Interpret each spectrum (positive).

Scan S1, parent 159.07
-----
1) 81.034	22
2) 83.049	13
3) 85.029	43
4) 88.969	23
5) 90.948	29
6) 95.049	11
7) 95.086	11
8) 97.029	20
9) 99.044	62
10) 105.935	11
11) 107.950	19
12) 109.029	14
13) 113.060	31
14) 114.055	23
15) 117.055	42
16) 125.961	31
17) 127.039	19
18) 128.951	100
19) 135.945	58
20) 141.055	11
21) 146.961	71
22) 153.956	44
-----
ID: Reads as inorganic or metal-containing ion. A better scan would help confirm this. tR 1.6 min.

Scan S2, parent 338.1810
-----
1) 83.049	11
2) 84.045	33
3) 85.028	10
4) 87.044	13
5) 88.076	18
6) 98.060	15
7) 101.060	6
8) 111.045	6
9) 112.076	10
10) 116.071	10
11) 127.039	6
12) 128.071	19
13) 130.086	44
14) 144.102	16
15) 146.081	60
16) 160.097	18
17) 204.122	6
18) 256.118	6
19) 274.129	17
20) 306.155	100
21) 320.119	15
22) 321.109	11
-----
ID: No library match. No formula scored well. By mass alone: 160.097 C7H14NO3+, 146.081 C6H12NO3+, 144.102 C7H14NO2+, 130.086 C6H12NO2+, 128.071 C6H10NO2+, 127.039 C6H7O3+, 116.071 C5H10NO2+, 112.076 C6H10NO+, 111.045 C6H7O2+, 101.060 C5H9O2+, 98.060 C5H8NO+, 88.076 C4H10NO+, 87.044 C4H7O2+, 85.028 C4H5O2+, 84.045 C4H6NO+, 83.049 C5H7O+. tR 1.6 min.

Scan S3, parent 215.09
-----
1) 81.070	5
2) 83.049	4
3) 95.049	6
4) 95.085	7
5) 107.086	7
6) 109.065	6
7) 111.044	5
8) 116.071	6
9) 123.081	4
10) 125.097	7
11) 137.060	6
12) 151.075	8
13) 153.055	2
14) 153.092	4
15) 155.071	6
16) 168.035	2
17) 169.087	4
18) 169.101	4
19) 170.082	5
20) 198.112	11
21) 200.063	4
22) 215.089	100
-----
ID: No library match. No formula scored well. By mass alone: 169.101 C13H13+, 155.071 C8H11O3+, 153.055 C8H9O3+, 125.097 C8H13O+, 123.081 C8H11O+, 111.044 C6H7O2+, 109.065 C7H9O+, 107.086 C8H11+, 95.085 C7H11+, 95.049 C6H7O+, 83.049 C5H7O+, 81.070 C6H9+. tR 1.7 min.

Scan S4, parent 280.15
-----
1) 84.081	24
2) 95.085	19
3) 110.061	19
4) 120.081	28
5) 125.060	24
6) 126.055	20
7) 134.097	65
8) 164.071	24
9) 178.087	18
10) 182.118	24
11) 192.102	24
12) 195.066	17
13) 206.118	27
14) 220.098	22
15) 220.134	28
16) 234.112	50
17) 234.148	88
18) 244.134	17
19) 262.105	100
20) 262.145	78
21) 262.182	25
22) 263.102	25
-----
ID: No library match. No formula scored well. By mass alone: 134.097 C9H12N+, 126.055 C6H8NO2+, 120.081 C8H10N+, 110.061 C6H8NO+, 95.085 C7H11+, 84.081 C5H10N+. tR 1.7 min.

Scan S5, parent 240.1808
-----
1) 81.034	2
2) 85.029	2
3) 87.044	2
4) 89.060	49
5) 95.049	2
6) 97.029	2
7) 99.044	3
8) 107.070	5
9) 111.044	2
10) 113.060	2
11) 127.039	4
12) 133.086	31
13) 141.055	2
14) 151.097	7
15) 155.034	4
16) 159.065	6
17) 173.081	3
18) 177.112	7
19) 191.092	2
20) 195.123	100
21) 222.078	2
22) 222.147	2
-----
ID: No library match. No formula scored well. By mass alone: 151.097 C6H15O4+, 107.070 C4H11O3+. tR 1.7 min.

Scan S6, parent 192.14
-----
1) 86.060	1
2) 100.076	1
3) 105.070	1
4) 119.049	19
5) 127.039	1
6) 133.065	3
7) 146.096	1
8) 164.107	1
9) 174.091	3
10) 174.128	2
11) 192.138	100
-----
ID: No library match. No formula scored well. By mass alone: 174.128 C12H16N+, 164.107 C10H14NO+, 146.096 C10H12N+, 100.076 C5H10NO+. tR 1.7 min.

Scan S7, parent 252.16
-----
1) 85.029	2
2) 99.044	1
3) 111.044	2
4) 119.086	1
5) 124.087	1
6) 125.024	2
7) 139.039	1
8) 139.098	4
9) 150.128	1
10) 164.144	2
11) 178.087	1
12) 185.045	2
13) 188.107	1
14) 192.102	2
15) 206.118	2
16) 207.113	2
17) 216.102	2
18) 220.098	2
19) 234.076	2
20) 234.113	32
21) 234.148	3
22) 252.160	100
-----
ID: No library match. No formula scored well. By mass alone: 164.144 C11H18N+, 125.024 C6H5O3+, 111.044 C6H7O2+. tR 1.7 min.

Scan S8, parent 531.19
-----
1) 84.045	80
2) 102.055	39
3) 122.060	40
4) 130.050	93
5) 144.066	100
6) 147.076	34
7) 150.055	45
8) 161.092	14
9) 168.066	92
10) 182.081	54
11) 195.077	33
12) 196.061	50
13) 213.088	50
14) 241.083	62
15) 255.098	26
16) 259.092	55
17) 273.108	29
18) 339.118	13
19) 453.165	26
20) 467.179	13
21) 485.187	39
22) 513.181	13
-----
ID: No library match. No formula scored well. By mass alone: 168.066 C8H10NO3+, 161.092 C6H13N2O3+, 147.076 C5H11N2O3+, 144.066 C6H10NO3+, 130.050 C5H8NO3+, 122.060 C7H8NO+, 102.055 C4H8NO2+, 84.045 C4H6NO+. tR 1.7 min.

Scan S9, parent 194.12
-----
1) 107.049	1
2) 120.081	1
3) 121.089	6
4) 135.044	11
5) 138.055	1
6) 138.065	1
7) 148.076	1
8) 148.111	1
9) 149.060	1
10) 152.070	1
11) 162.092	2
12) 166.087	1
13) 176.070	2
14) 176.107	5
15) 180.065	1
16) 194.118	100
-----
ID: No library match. No formula scored well. tR 1.7 min.

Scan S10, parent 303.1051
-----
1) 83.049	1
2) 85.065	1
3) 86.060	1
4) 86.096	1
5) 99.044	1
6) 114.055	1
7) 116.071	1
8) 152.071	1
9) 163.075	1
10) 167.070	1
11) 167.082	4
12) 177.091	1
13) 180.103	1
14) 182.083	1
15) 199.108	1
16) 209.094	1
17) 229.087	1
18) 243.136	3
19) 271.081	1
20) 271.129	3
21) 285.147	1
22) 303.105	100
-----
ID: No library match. No formula scored well. By mass alone: 167.082 C8H11N2O2+, 152.071 C8H10NO2+, 116.071 C5H10NO2+, 114.055 C5H8NO2+, 99.044 C5H7O2+, 86.096 C5H12N+, 86.060 C4H8NO+, 85.065 C5H9O+, 83.049 C5H7O+. tR 1.7 min.

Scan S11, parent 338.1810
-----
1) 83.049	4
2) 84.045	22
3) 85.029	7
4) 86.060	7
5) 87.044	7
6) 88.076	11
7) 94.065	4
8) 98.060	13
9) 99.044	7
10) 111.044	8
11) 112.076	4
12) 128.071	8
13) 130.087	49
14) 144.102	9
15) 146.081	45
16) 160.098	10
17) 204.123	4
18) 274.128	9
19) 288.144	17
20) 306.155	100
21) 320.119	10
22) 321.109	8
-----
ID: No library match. No formula scored well. By mass alone: 146.081 C6H12NO3+, 144.102 C7H14NO2+, 130.087 C6H12NO2+, 128.071 C6H10NO2+, 111.044 C6H7O2+, 99.044 C5H7O2+, 98.060 C5H8NO+, 88.076 C4H10NO+, 87.044 C4H7O2+, 86.060 C4H8NO+, 85.029 C4H5O2+, 84.045 C4H6NO+. tR 1.8 min.

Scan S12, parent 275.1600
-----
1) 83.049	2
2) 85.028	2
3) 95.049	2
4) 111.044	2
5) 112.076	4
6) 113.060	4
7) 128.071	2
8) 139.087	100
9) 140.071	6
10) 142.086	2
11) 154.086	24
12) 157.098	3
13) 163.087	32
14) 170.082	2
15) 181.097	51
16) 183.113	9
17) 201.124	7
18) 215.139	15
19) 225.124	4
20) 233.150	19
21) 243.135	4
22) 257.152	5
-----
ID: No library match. No formula scored well. By mass alone: 154.086 C8H12NO2+, 140.071 C7H10NO2+, 139.087 C7H11N2O+. tR 1.8 min.

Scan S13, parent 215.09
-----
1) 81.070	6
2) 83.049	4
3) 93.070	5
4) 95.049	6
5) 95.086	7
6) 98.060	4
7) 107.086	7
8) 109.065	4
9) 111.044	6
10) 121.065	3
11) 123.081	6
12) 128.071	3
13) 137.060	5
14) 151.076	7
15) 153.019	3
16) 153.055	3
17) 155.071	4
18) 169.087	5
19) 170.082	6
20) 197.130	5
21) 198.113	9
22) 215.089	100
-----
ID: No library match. No formula scored well. By mass alone: 170.082 C8H12NO3+, 155.071 C8H11O3+, 137.060 C8H9O2+, 123.081 C8H11O+, 121.065 C8H9O+, 111.044 C6H7O2+, 109.065 C7H9O+, 107.086 C8H11+, 98.060 C5H8NO+, 95.086 C7H11+, 95.049 C6H7O+, 93.070 C7H9+, 83.049 C5H7O+, 81.070 C6H9+. tR 1.8 min.

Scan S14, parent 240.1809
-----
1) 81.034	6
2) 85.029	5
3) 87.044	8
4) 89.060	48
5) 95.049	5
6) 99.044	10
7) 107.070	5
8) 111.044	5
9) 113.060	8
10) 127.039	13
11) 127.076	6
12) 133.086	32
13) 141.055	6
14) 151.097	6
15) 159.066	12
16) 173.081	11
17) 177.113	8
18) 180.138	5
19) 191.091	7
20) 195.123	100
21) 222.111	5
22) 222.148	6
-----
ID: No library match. No formula scored well. By mass alone: 151.097 C6H15O4+. tR 1.8 min.

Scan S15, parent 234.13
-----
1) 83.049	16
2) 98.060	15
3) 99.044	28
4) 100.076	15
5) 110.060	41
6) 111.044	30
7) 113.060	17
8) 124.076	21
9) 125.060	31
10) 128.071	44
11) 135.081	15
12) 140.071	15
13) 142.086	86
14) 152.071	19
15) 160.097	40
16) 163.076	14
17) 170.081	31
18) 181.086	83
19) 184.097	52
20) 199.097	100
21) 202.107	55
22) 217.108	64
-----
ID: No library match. No formula scored well. tR 1.8 min.

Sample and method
Source given for the study: environmental samples
Instrument: Q Exactive
Preparation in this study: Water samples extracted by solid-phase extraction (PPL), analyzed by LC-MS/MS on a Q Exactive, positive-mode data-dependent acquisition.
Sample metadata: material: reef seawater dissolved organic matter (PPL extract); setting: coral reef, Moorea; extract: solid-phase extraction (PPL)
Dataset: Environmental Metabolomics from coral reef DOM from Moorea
